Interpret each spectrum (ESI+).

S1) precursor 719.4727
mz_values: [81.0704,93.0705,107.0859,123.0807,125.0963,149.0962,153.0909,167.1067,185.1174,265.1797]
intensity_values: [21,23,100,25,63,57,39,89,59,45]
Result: Tentative composition C41H67O10+. Retention time: 14.4 min.
Assigned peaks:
  81.0704 C6H9+
  93.0705 C7H9+
  107.0859 C8H11+
  123.0807 C8H11O+
  125.0963 C8H13O+
  149.0962 C10H13O+
  153.0909 C9H13O2+
  167.1067 C10H15O2+
  185.1174 C10H17O3+
  265.1797 C16H25O3+

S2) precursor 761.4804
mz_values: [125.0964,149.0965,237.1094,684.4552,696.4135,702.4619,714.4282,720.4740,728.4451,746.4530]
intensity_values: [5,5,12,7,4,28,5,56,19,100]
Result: Tentative composition C41H70NaO11+. Retention time: 14.4 min.

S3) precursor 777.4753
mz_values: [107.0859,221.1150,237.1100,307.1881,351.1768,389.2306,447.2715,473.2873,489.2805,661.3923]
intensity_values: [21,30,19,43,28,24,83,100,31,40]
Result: Ion C41H70NaO12+, likely [M+Na]+ of C41H70O12; structure open. Retention time: 14.5 min.
Assigned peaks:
  107.0859 C8H11+
  221.1150 C11H18NaO3+
  237.1100 C11H18NaO4+
  307.1881 C16H28NaO4+
  389.2306 C21H34NaO5+
  447.2715 C24H40NaO6+
  473.2873 C26H42NaO6+
  661.3923 C35H58NaO10+

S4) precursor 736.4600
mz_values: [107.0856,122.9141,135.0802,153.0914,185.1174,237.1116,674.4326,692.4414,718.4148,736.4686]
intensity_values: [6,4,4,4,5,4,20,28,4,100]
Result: Low-mass fragments fit 153.0914 C9H13O2+, 107.0856 C8H11+. Retention time: 14.5 min.

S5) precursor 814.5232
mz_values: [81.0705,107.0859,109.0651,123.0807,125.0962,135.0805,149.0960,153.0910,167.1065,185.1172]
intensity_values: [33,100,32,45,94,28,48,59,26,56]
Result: Low-mass fragments fit 149.0960 C10H13O+, 135.0805 C9H11O+, 125.0962 C8H13O+, 123.0807 C8H11O+, 109.0651 C7H9O+, 107.0859 C8H11+, 81.0705 C6H9+. Retention time: 14.6 min.

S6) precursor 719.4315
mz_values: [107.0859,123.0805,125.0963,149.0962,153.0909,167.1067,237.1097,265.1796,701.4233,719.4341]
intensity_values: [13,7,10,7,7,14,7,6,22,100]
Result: Tentative composition C38H64NaO11+. A better scan would help confirm this. Retention time: 14.6 min.
Assigned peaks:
  107.0859 C8H11+
  123.0805 C8H11O+
  125.0963 C8H13O+
  149.0962 C10H13O+
  153.0909 C9H13O2+
  167.1067 C10H15O2+
  237.1097 C11H18NaO4+
  265.1796 C16H25O3+
  701.4233 C38H62NaO10+
  719.4341 precursor

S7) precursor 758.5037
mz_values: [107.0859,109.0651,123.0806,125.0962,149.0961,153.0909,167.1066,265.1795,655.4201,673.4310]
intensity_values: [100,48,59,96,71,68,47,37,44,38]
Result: Low-mass fragments fit 149.0961 C10H13O+, 125.0962 C8H13O+, 123.0806 C8H11O+, 109.0651 C7H9O+, 107.0859 C8H11+. Retention time: 14.6 min.

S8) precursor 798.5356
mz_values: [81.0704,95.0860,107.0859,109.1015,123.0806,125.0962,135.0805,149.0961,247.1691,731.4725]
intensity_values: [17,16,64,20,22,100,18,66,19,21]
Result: [M+NH4]+ of C43H72O12; a weak lead is CCC(=O)OC1(CO)OC(C2CC(C)C(C3(C)CCC(C4(C)CC(C)C5(OC(CC6CCC(C)C(C(C)C(=O)O)O6)CC(OC)C5C)O4)O3)O2)C(C)CC1C or something close to it. Retention time: 14.6 min.
Assigned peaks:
  81.0704 C6H9+
  95.0860 C7H11+
  107.0859 C8H11+
  109.1015 C8H13+
  123.0806 C8H11O+
  125.0962 C8H13O+
  135.0805 C9H11O+
  149.0961 C10H13O+
  247.1691 C16H23O2+
  731.4725 C42H67O10+

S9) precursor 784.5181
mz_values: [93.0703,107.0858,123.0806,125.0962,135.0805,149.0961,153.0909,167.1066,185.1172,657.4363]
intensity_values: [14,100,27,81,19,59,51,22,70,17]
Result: [M+NH4]+ of C42H70O12; a weak lead is COC1CC(CC2CCC(C)C(C(C)C(=O)O)O2)OC2(OC(C)(C3CCC(C)(C4OC(C5OC(O)(COC(C)=O)C(C)CC5C)CC4C)O3)CC2C)C1C or something close to it. Retention time: 14.6 min.
Ranked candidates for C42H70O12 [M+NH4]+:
  COC1CC(CC2CCC(C)C(C(C)C(=O)O)O2)OC2(OC(C)(C3CCC(C)(C4OC(C5OC(O)(COC(C)=O)C(C)CC5C)CC4C)O3)CC2C)C1C, p=0.39
  something else, p=0.61
Assigned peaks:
  93.0703 C7H9+
  107.0858 C8H11+
  123.0806 C8H11O+
  125.0962 C8H13O+
  135.0805 C9H11O+
  149.0961 C10H13O+
  153.0909 C9H13O2+
  167.1066 C10H15O2+
  185.1172 C10H17O3+
  657.4363 C39H61O8+

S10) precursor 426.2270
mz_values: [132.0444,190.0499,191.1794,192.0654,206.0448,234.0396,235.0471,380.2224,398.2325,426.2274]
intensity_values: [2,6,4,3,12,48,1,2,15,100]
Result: Tentative composition C25H32NO5+. Retention time: 14.7 min.
Assigned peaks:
  190.0499 C10H8NO3+
  191.1794 C14H23+
  192.0654 C10H10NO3+
  206.0448 C10H8NO4+
  234.0396 C11H8NO5+
  380.2224 C24H30NO3+
  398.2325 C24H32NO4+
  426.2274 precursor

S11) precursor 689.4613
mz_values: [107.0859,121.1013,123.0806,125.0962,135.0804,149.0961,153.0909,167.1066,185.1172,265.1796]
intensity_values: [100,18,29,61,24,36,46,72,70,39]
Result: Ion C40H65O9+, likely [M+H]+ of C40H64O9; structure open. Retention time: 14.7 min.
Assigned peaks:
  107.0859 C8H11+
  121.1013 C9H13+
  123.0806 C8H11O+
  125.0962 C8H13O+
  135.0804 C9H11O+
  149.0961 C10H13O+
  153.0909 C9H13O2+
  167.1066 C10H15O2+
  185.1172 C10H17O3+
  265.1796 C16H25O3+

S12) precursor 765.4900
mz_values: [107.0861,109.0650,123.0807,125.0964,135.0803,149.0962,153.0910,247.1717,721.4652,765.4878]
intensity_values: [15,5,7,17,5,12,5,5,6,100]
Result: Low-mass fragments fit 149.0962 C10H13O+, 135.0803 C9H11O+, 125.0964 C8H13O+, 123.0807 C8H11O+, 109.0650 C7H9O+, 107.0861 C8H11+. Retention time: 14.8 min.

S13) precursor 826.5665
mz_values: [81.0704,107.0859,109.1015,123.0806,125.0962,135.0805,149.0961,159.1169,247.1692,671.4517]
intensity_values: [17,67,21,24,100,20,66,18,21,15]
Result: [M+NH4]+ of C45H76O12; a weak lead is COC1CC(CC2CCC(C)C(C(C)C(=O)O)O2)OC2(OC(C)(C3CCC(C)(C4OC(C5OC(COC(=O)C(C)C)(OC)C(C)CC5C)CC4C)O3)CC2C)C1C or something close to it. Retention time: 14.8 min.
Ranked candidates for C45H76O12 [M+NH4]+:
  COC1CC(CC2CCC(C)C(C(C)C(=O)O)O2)OC2(OC(C)(C3CCC(C)(C4OC(C5OC(COC(=O)C(C)C)(OC)C(C)CC5C)CC4C)O3)CC2C)C1C, p=0.18
  COC(=O)C(C)C1OC(CC2CC(OC)C(C)C3(O2)OC(C)(C2CCC(C)(C4OC(C5OC(O)(COC(=O)C(C)C)C(C)CC5C)CC4C)O2)CC3C)CCC1C (in silico), p=0.03
  something else, p=0.79
Assigned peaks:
  81.0704 C6H9+
  107.0859 C8H11+
  109.1015 C8H13+
  123.0806 C8H11O+
  125.0962 C8H13O+
  135.0805 C9H11O+
  149.0961 C10H13O+
  159.1169 C12H15+
  247.1692 C16H23O2+

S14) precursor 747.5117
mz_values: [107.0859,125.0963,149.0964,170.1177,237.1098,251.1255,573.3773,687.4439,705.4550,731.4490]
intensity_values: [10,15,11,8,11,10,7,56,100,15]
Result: Low-mass fragments fit 170.1177 C9H16NO2+, 149.0964 C10H13O+, 125.0963 C8H13O+, 107.0859 C8H11+. Retention time: 14.9 min.

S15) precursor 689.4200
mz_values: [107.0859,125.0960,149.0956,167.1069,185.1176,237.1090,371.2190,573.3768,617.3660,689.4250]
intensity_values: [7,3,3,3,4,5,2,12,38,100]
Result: Low-mass fragments fit 125.0960 C8H13O+, 107.0859 C8H11+. Retention time: 14.9 min.

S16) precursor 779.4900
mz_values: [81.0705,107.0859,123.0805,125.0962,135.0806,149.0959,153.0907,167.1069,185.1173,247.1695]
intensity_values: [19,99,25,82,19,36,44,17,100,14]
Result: Low-mass fragments fit 135.0806 C9H11O+, 125.0962 C8H13O+, 123.0805 C8H11O+, 107.0859 C8H11+, 81.0705 C6H9+. Retention time: 14.9 min.

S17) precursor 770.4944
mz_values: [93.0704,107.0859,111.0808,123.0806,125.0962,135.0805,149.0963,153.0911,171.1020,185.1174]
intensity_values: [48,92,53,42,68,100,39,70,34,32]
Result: Low-mass fragments fit 171.1020 C9H15O3+, 149.0963 C10H13O+, 135.0805 C9H11O+, 125.0962 C8H13O+, 123.0806 C8H11O+, 111.0808 C7H11O+, 107.0859 C8H11+, 93.0704 C7H9+. Retention time: 15.0 min.

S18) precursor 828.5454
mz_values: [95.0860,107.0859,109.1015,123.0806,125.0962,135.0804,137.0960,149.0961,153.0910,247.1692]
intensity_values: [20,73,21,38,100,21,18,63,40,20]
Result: Low-mass fragments fit 149.0961 C10H13O+, 137.0960 C9H13O+, 135.0804 C9H11O+, 125.0962 C8H13O+, 123.0806 C8H11O+, 109.1015 C8H13+, 107.0859 C8H11+, 95.0860 C7H11+. Retention time: 15.0 min.

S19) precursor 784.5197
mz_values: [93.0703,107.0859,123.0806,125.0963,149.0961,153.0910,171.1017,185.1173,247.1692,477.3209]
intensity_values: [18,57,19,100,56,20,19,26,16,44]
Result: [M+NH4]+ of C42H70O12; a weak lead is COC1CC(CC2CCC(C)C(C(C)C(=O)O)O2)OC2(OC(C)(C3CCC(C)(C4OC(C5OC(O)(COC(C)=O)C(C)CC5C)CC4C)O3)CC2C)C1C or something close to it. Retention time: 15.0 min.
Ranked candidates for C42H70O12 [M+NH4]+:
  COC1CC(CC2CCC(C)C(C(C)C(=O)O)O2)OC2(OC(C)(C3CCC(C)(C4OC(C5OC(O)(COC(C)=O)C(C)CC5C)CC4C)O3)CC2C)C1C, p=0.39
  something else, p=0.61
Assigned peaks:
  93.0703 C7H9+
  107.0859 C8H11+
  123.0806 C8H11O+
  125.0963 C8H13O+
  149.0961 C10H13O+
  153.0910 C9H13O2+
  171.1017 C9H15O3+
  185.1173 C10H17O3+
  247.1692 C16H23O2+
  477.3209 C28H45O6+

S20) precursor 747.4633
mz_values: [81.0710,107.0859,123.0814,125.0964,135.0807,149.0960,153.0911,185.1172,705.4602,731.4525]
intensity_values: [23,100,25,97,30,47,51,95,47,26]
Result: [M+Na]+ of C40H68O11; a weak lead is Nigericin, COC1CC(CC2CCC(C)C(C(C)C(=O)O)O2)OC2(OC(C)(C3CCC(C)(C4OC(C5OC(O)(CO)C(C)CC5C)CC4C)O3)CC2C)C1C or something close to it. A better scan would help confirm this. Retention time: 15.0 min.
Ranked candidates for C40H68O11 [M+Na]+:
  Nigericin, COC1CC(CC2CCC(C)C(C(C)C(=O)O)O2)OC2(OC(C)(C3CCC(C)(C4OC(C5OC(O)(CO)C(C)CC5C)CC4C)O3)CC2C)C1C, p=0.42
  Abierixin, COC1CC(CC(O)CCC(C)C=C(C)C(=O)O)OC2(OC(C)(C3CCC(C)(C4OC(C5OC(O)(CO)C(C)CC5C)CC4C)O3)CC2C)C1C, p=0.05
  COC1CC(CC(O)CCC(C)=CC(C)C(=O)O)OC2(OC(C)(C3CCC(C)(C4OC(C5OC(O)(CO)C(C)CC5C)CC4C)O3)CC2C)C1C, p=0.05
  something else, p=0.48
Assigned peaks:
  81.0710 C6H9+
  107.0859 C8H11+
  123.0814 C8H11O+
  125.0964 C8H13O+
  135.0807 C9H11O+
  149.0960 C10H13O+
  153.0911 C9H13O2+
  185.1172 C10H17O3+
  705.4602 C40H65O10+

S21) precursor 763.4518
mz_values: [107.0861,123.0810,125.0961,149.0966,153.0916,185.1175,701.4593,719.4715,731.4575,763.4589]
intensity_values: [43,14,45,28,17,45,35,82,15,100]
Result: Low-mass fragments fit 153.0916 C9H13O2+, 149.0966 C10H13O+, 125.0961 C8H13O+, 123.0810 C8H11O+, 107.0861 C8H11+. Retention time: 15.0 min.

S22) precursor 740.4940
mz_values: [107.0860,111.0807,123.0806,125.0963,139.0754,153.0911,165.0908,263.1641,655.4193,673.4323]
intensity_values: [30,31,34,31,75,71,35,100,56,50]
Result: Ion C40H70NO11+, likely [M+NH4]+ of C40H66O11; structure open. Retention time: 15.2 min.
Assigned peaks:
  107.0860 C8H11+
  111.0807 C7H11O+
  123.0806 C8H11O+
  125.0963 C8H13O+
  139.0754 C8H11O2+
  153.0911 C9H13O2+
  165.0908 C10H13O2+
  263.1641 C16H23O3+
  673.4323 C39H61O9+

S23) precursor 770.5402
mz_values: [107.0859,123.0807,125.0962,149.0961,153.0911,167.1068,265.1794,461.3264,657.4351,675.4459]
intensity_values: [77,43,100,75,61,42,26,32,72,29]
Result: Ion C42H76NO11+, likely [M+NH4]+ of C42H72O11; structure open. Retention time: 15.2 min.
Assigned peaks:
  107.0859 C8H11+
  123.0807 C8H11O+
  125.0962 C8H13O+
  149.0961 C10H13O+
  153.0911 C9H13O2+
  167.1068 C10H15O2+
  265.1794 C16H25O3+
  461.3264 C28H45O5+
  675.4459 C39H63O9+

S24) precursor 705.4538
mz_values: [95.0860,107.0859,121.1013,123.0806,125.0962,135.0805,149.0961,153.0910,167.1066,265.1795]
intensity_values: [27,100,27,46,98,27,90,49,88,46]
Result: Tentative composition C40H65O10+. Retention time: 15.5 min.
Assigned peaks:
  95.0860 C7H11+
  107.0859 C8H11+
  121.1013 C9H13+
  123.0806 C8H11O+
  125.0962 C8H13O+
  135.0805 C9H11O+
  149.0961 C10H13O+
  153.0910 C9H13O2+
  167.1066 C10H15O2+
  265.1795 C16H25O3+

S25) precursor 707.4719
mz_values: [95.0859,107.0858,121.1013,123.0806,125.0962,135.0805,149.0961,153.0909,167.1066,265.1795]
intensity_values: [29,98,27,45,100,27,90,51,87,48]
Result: The ion is C40H67O10+. Retention time: 15.5 min.
Ranked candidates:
  Nigericin, COC1CC(CC2CCC(C)C(C(C)C(=O)O)O2)OC2(OC(C)(C3CCC(C)(C4OC(C5OC(O)(CO)C(C)CC5C)CC4C)O3)CC2C)C1C as [M+H-H2O]+, p=0.30
  COC1CC(CC2CCC(C)C(C(C)C(=O)O)O2)OC2(OC(C)(C3CCC(C)(C4OC(C5OC(C=O)C(C)CC5C)CC4C)O3)CC2C)C1C as [M+H]+, p=0.14
  Abierixin, COC1CC(CC(O)CCC(C)C=C(C)C(=O)O)OC2(OC(C)(C3CCC(C)(C4OC(C5OC(O)(CO)C(C)CC5C)CC4C)O3)CC2C)C1C as [M+H-H2O]+, p=0.05
  something else, p=0.51
Assigned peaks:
  95.0859 C7H11+
  107.0858 C8H11+
  121.1013 C9H13+
  123.0806 C8H11O+
  125.0962 C8H13O+
  135.0805 C9H11O+
  149.0961 C10H13O+
  153.0909 C9H13O2+
  167.1066 C10H15O2+
  265.1795 C16H25O3+

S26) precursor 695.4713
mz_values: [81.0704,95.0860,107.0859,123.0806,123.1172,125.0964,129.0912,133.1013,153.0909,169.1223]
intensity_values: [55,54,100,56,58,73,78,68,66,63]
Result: Tentative composition C39H67O10+. Retention time: 15.6 min.
Ranked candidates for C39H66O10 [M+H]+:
  CC1CC(C)C(O)(CO)OC1C1CC(C)C(C2(C)CCC(C3(C)CC(C)C4(OC(CC5CCC(C)C(C(C)C(=O)O)O5)CCC4C)O3)O2)O1, p=0.04
  COC1CC(CC2CCC(C)C(C(C)C(=O)O)O2)OC2(OC(C)(C3CCC(C)(C4OC(C5OC(O)C(C)CC5C)CC4C)O3)CC2C)C1C, p=0.04
  CC(=CC(C)C(=O)O)CCC(O)CC1CC(O)C(C)C2(O1)OC(C)(C1CCC(C)(C3OC(C4OC(CO)C(C)CC4C)CC3C)O1)CC2C, p=0.04
  something else, p=0.88
Assigned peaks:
  81.0704 C6H9+
  95.0860 C7H11+
  107.0859 C8H11+
  123.0806 C8H11O+
  123.1172 C9H15+
  125.0964 C8H13O+
  129.0912 C7H13O2+
  133.1013 C10H13+
  153.0909 C9H13O2+
  169.1223 C10H17O2+

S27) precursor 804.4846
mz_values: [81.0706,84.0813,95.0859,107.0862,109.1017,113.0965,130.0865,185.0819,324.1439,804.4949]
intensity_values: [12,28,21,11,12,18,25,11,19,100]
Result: Low-mass fragments fit 130.0865 C6H12NO2+, 113.0965 C7H13O+, 109.1017 C8H13+, 107.0862 C8H11+, 95.0859 C7H11+, 84.0813 C5H10N+. Retention time: 15.6 min.

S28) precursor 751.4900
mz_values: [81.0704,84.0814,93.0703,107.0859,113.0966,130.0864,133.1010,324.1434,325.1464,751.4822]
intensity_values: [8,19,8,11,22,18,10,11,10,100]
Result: Low-mass fragments fit 133.1010 C10H13+, 130.0864 C6H12NO2+, 113.0966 C7H13O+, 107.0859 C8H11+, 93.0703 C7H9+, 84.0814 C5H10N+, 81.0704 C6H9+. Retention time: 15.6 min.

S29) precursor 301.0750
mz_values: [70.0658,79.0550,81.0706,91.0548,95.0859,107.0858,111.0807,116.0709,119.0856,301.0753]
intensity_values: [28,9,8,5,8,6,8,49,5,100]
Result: Low-mass fragments fit 119.0856 C9H11+, 111.0807 C7H11O+, 107.0858 C8H11+, 95.0859 C7H11+, 91.0548 C7H7+, 81.0706 C6H9+, 70.0658 C4H8N+. Retention time: 15.7 min.

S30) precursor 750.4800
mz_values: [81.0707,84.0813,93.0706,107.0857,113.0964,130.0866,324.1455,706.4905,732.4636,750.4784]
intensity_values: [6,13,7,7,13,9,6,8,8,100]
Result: Formula candidates: C41H68NO11+, score 0.16. Precursor loses CO2 to 706.4905. Low-mass fragments fit 130.0866 C6H12NO2+, 113.0964 C7H13O+, 107.0857 C8H11+, 93.0706 C7H9+, 84.0813 C5H10N+. Retention time: 15.7 min.

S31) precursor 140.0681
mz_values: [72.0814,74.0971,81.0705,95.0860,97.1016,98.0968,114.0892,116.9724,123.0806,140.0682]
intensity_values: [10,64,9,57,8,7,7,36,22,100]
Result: Low-mass fragments fit 72.0814 C4H10N+. Retention time: 15.7 min.

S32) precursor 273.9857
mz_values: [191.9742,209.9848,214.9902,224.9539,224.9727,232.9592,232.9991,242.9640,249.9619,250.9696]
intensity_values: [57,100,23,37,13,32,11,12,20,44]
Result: Likely inorganic or metal-containing ion. Retention time: 15.8 min.

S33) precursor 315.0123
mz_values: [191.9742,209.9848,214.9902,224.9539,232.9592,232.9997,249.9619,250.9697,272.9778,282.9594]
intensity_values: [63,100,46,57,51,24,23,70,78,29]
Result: Likely inorganic or metal-containing ion. Retention time: 15.8 min.

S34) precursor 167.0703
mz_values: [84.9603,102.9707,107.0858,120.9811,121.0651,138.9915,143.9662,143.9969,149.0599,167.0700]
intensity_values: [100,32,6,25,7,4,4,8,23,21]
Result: The ion is C9H11O3+. Some main peaks are unassigned, so the spectrum may be mixed. Retention time: 15.9 min.

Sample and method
Species named by the depositors: Streptomyces
MS platform: Q Exactive
Medium: MYM
Extract: methanol
Genotype: wild type
Title: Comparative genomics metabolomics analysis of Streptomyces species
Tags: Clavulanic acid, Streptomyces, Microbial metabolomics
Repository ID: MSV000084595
